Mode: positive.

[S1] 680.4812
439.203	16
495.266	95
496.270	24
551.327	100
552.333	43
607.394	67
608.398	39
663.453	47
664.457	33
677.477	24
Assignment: Likely Tris(2,4-di-tert-butylphenyl)phosphate, CC(C)(C)c1ccc(OP(=O)(Oc2ccc(C(C)(C)C)cc2C(C)(C)C)Oc2ccc(C(C)(C)C)cc2C(C)(C)C)c(C(C)(C)C)c1 (C42H63O4P, [M+NH4]+). Likely class: Organic phosphoric acids and derivatives. RT = 656 s.
Structure candidates for C42H63O4P [M+NH4]+, most likely first: 79% Tris(2,4-di-tert-butylphenyl)phosphate, CC(C)(C)c1ccc(OP(=O)(Oc2ccc(C(C)(C)C)cc2C(C)(C)C)Oc2ccc(C(C)(C)C)cc2C(C)(C)C)c(C(C)(C)C)c1 | 21% other
Fragment ions: 439.203 = C26H32O4P+ | 495.266 = C30H40O4P+ | 551.327 = C34H48O4P+ | 607.394 = C38H56O4P+ | 663.453 = C42H64O4P+

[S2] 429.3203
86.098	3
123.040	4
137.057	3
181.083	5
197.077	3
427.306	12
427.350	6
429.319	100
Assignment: Tentative composition C24H45O6+. This scan alone may not settle the call. RT = 657 s

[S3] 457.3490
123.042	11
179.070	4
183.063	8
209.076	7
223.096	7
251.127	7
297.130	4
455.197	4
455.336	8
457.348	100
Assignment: Tentative composition C26H49O6+. This scan alone may not settle the call. RT = 691 s

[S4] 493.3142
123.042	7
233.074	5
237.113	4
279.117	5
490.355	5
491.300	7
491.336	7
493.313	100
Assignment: Tentative composition C26H46NaO7+. This scan alone may not settle the call. RT = 718 s

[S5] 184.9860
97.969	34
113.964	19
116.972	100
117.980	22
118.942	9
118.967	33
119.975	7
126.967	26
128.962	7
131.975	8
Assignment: Likely inorganic or metal-containing ion. RT = 732 s

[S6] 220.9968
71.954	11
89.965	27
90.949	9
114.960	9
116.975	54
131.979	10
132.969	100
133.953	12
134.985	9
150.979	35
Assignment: Likely inorganic or metal-containing ion. RT = 740 s

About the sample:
Acquired on: maXis
Study design: Human urine from 10 individuals was aliquoted in biological triplicates and stored under five different conditions. The study compares how storage method affects the urine metabolome.
This injection: run type: blank
Project: Urine Storage Study 5.16.22
Tags: Human, Urine, Metabolomics, Storage Study
